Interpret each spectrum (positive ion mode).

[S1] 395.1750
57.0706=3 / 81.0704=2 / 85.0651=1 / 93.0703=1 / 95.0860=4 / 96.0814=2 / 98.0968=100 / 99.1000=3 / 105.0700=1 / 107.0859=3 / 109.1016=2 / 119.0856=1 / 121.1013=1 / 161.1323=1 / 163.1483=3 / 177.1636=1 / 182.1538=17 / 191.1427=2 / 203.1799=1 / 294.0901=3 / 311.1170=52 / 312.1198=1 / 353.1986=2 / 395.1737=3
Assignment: Low-mass fragments fit 98.0968 C6H12N+. Elutes at 5.4 min.

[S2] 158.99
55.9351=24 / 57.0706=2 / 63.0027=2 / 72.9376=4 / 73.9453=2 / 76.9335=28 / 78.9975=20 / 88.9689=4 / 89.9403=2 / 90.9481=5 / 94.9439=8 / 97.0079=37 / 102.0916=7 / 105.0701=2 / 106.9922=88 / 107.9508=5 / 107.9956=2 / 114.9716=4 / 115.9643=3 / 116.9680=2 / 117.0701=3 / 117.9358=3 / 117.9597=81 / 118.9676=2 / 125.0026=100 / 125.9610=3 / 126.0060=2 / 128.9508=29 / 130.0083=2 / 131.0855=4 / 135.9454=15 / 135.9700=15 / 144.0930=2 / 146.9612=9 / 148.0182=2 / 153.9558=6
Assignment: Likely inorganic or metal-containing ion. Elutes at 5.4 min.

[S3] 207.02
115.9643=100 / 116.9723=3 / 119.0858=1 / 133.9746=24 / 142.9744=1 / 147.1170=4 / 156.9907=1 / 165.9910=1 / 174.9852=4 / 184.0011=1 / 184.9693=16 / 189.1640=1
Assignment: Likely inorganic or metal-containing ion. Elutes at 5.4 min.

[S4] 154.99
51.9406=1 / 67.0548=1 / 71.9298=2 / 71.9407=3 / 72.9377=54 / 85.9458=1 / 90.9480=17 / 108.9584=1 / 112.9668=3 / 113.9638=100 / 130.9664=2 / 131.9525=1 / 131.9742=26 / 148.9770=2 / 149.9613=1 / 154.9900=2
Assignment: Likely inorganic or metal-containing ion. Elutes at 5.4 min.

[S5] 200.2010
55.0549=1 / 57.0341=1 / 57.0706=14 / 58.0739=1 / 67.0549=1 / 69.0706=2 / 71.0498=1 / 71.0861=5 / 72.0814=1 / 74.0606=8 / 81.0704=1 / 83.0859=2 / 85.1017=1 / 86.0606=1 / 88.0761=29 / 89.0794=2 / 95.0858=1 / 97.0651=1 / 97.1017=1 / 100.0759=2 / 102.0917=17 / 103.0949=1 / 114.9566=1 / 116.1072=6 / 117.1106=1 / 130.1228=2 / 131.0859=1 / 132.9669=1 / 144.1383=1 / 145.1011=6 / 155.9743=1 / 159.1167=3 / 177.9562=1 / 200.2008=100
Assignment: Low-mass fragments fit 130.1228 C7H16NO+, 116.1072 C6H14NO+, 102.0917 C5H12NO+, 100.0759 C5H10NO+, 88.0761 C4H10NO+, 83.0859 C6H11+, 74.0606 C3H8NO+, 71.0861 C5H11+. Elutes at 5.4 min.

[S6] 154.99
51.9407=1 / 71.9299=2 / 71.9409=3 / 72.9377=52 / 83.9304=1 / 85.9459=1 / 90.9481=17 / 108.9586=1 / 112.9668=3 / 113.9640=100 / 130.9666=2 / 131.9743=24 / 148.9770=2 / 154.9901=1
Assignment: Likely inorganic or metal-containing ion. Elutes at 5.4 min.

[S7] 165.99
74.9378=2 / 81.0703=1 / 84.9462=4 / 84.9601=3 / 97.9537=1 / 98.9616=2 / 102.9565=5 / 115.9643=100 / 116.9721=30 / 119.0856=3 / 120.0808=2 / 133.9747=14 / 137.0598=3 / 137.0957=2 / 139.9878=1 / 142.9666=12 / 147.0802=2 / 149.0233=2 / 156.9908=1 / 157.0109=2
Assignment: Likely inorganic or metal-containing ion. Elutes at 5.4 min.

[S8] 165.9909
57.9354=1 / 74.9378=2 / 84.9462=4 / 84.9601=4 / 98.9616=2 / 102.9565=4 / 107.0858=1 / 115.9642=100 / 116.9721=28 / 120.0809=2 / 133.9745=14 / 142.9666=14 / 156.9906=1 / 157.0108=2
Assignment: Likely inorganic or metal-containing ion. Elutes at 5.5 min.

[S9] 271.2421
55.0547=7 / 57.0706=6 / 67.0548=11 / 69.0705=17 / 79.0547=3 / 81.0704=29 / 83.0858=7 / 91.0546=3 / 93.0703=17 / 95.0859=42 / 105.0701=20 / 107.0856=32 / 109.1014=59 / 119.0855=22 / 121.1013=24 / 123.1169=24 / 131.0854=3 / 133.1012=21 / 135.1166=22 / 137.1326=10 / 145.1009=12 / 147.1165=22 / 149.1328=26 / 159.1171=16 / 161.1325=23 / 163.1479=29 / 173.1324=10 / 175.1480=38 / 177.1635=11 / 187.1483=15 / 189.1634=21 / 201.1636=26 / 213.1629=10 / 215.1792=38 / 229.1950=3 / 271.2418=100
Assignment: Low-mass fragments fit 173.1324 C13H17+, 161.1325 C12H17+, 159.1171 C12H15+, 149.1328 C11H17+, 137.1326 C10H17+, 131.0854 C10H11+, 123.1169 C9H15+, 119.0855 C9H11+, 109.1014 C8H13+, 107.0856 C8H11+, 105.0701 C8H9+, 95.0859 C7H11+, 93.0703 C7H9+, 91.0546 C7H7+, 83.0858 C6H11+, 81.0704 C6H9+, 79.0547 C6H7+, 69.0705 C5H9+, 67.0548 C5H7+, 55.0547 C4H7+. Elutes at 5.4 min.

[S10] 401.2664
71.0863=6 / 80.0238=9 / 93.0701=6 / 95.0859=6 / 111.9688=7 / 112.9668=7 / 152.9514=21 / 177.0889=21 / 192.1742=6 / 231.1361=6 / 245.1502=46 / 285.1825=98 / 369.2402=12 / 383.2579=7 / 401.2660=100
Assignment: Low-mass fragments fit 95.0859 C7H11+, 93.0701 C7H9+. Elutes at 5.4 min.

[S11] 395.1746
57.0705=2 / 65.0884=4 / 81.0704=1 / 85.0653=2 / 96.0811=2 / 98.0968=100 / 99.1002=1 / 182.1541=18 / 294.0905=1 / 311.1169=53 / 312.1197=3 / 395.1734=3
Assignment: Low-mass fragments fit 98.0968 C6H12N+. Elutes at 5.5 min.

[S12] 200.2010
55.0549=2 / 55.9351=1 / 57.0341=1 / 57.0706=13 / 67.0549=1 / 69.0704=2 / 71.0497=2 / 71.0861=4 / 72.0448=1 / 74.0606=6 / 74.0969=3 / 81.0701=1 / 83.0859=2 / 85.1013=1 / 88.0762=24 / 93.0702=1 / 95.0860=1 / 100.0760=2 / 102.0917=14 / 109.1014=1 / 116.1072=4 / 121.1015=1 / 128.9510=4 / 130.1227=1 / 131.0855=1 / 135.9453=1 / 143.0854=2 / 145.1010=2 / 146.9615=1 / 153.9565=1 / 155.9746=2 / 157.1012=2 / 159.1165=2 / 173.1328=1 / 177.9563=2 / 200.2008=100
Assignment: Low-mass fragments fit 116.1072 C6H14NO+, 102.0917 C5H12NO+, 100.0760 C5H10NO+, 88.0762 C4H10NO+, 83.0859 C6H11+, 74.0969 C4H12N+, 74.0606 C3H8NO+, 71.0861 C5H11+, 71.0497 C4H7O+, 69.0704 C5H9+. Elutes at 5.4 min.

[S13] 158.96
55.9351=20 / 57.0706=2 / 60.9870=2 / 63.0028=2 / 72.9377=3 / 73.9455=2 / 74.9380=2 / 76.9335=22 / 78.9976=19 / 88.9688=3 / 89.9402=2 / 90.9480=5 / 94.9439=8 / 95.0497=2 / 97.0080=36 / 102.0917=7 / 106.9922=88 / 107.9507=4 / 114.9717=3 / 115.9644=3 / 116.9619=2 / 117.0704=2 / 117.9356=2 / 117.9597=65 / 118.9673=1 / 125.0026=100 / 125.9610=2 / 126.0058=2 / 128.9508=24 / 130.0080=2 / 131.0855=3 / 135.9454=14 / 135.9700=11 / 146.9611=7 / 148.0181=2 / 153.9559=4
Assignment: Likely calcium adduct ion: CaC4H2NO2Na+. Elutes at 5.4 min.

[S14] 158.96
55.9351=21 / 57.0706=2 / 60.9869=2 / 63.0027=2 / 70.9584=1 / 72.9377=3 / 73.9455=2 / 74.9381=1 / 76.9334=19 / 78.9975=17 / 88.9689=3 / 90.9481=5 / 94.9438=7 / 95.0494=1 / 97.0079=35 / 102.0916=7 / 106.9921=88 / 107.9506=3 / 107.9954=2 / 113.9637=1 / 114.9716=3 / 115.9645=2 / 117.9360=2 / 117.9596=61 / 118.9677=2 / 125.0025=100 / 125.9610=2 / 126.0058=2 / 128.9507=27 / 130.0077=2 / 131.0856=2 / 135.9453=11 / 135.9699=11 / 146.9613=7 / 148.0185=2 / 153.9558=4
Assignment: Likely calcium adduct ion: CaC4H2NO2Na+. Elutes at 5.5 min.

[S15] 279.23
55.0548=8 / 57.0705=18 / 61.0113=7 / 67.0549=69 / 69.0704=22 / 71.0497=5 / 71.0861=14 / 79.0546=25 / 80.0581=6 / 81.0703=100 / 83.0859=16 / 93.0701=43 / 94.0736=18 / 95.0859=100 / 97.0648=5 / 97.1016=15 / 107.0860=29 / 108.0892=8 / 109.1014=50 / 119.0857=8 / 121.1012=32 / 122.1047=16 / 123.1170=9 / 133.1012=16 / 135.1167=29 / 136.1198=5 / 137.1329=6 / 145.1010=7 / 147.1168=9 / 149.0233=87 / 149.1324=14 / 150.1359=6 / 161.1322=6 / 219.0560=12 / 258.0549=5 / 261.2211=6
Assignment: Low-mass fragments fit 149.1324 C11H17+, 147.1168 C11H15+, 135.1167 C10H15+, 97.1016 C7H13+, 83.0859 C6H11+, 79.0546 C6H7+, 71.0861 C5H11+, 71.0497 C4H7O+, 69.0704 C5H9+, 67.0549 C5H7+, 55.0548 C4H7+. Elutes at 5.4 min.

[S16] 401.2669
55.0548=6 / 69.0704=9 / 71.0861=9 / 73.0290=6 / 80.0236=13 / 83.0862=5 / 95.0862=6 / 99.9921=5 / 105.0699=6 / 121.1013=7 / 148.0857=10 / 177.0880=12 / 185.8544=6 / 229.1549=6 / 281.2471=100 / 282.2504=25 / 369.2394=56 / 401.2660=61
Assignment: Low-mass fragments fit 105.0699 C8H9+, 73.0290 C3H5O2+, 71.0861 C5H11+, 69.0704 C5H9+, 55.0548 C4H7+. Elutes at 5.5 min.

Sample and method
Species: Euphorbiaceae
Acquired on: Q-Exactive Plus
Preparation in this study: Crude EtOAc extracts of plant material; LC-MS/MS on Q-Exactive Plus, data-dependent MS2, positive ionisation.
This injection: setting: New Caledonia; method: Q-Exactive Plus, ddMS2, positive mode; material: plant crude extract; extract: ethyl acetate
Title: New Caledonian Euphorbiaceae part2
